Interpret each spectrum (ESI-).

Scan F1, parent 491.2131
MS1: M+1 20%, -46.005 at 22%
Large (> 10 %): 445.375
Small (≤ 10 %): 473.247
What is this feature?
Best ion formula, uncertain: C22H35O12-. Some main peaks are unassigned, so the spectrum may be mixed. Retention time: 2953 s. CE 35.

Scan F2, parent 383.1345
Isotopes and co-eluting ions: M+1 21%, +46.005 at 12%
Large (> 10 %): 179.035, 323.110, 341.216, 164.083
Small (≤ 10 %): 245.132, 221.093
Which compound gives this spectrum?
Best ion formula, uncertain: C18H23O9-. Some main peaks are unassigned, so the spectrum may be mixed. Retention time: 2953 s. CE 35.

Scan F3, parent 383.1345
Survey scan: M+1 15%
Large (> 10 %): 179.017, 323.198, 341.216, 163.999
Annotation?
Best ion formula, uncertain: C18H23O9-. A better scan would help confirm this. Some main peaks are unassigned, so the spectrum may be mixed. Retention time: 2955 s. CE 35.

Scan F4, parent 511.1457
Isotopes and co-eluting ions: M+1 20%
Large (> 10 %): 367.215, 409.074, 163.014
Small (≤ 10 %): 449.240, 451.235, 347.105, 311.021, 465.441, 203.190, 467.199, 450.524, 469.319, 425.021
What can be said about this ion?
Best ion formula, uncertain: C23H27O13-. A better scan would help confirm this. Some main peaks are unassigned, so the spectrum may be mixed. Retention time: 2957 s. CE 35.

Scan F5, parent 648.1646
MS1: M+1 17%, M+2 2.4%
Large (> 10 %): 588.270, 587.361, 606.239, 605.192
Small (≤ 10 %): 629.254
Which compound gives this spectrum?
Ion formula C30H31O16-; adduct and structure open. The selected precursor is its M+1 isotope peak. Retention time: 2958 s. CE 35.

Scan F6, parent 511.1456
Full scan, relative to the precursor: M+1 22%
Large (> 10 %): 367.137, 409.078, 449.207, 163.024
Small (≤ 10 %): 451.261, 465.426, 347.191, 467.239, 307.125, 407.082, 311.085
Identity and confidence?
Best ion formula, uncertain: C23H27O13-. Retention time: 2959 s. CE 35.

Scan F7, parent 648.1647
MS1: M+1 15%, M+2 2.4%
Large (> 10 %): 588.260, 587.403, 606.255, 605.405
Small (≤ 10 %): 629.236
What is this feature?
Ion formula C30H31O16-; adduct and structure open. The selected precursor is its M+1 isotope peak. Retention time: 2960 s. CE 35.

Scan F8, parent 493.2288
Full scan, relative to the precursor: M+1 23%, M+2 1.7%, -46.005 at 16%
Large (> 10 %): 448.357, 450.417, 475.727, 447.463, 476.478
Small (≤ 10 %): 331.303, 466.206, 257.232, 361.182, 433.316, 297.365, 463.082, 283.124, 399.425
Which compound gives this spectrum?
Best ion formula, uncertain: C22H37O12-. Some main peaks are unassigned, so the spectrum may be mixed. Retention time: 2967 s. CE 35.

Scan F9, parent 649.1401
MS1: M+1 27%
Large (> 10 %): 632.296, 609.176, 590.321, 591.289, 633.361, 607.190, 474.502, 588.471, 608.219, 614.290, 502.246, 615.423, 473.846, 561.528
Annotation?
Best ion formula, uncertain: C29H29O17-. A better scan would help confirm this. Some main peaks are unassigned, so the spectrum may be mixed. Retention time: 2970 s. CE 35.

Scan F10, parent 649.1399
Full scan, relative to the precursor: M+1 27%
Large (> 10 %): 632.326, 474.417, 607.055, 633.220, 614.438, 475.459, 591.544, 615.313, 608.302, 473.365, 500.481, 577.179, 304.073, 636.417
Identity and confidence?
Best ion formula, uncertain: C29H29O17-. A better scan would help confirm this. Some main peaks are unassigned, so the spectrum may be mixed. Retention time: 2980 s. CE 35.

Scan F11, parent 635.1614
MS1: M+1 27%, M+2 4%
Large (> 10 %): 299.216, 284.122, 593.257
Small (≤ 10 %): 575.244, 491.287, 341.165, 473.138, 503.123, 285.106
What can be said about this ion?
Best ion formula, uncertain: C29H31O16-. A better scan would help confirm this. Some main peaks are unassigned, so the spectrum may be mixed. Retention time: 2980 s. CE 35.

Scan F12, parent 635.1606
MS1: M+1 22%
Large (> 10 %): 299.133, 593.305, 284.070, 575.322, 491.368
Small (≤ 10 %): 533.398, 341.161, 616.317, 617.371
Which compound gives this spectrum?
Best ion formula, uncertain: C29H31O16-. A better scan would help confirm this. Retention time: 2982 s. CE 35.

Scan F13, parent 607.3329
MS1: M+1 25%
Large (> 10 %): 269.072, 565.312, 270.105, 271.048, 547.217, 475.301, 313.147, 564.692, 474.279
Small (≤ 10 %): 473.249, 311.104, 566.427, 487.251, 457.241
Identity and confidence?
Formula candidates: C23H52N4O12P- (77% of fragment height). Retention time: 2982 s. CE 35.

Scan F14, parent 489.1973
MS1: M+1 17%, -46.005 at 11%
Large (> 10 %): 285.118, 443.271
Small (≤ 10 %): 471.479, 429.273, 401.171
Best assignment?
Best ion formula, uncertain: C20H34NaO12-. This ion alone may not settle the call. Retention time: 2984 s. CE 35.
Peaks: 285.118 C10H21O9-

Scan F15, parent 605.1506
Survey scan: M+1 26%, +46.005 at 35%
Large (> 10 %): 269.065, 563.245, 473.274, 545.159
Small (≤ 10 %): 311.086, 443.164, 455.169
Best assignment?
Best ion formula, uncertain: C28H29O15-. A better scan would help confirm this. Some main peaks are unassigned, so the spectrum may be mixed. Retention time: 2992 s. CE 35.

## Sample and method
Listed for the study as a whole: Petroselinum crispum, blank sample
MS platform: LTQ-FT (Thermo Fisher Scientific)
Sample: cultivar: Paramount; tissue: shoot; treatment: cultivation shelf grown; organism: Petroselinum crispum
Title: LC-MS analysis of parsley
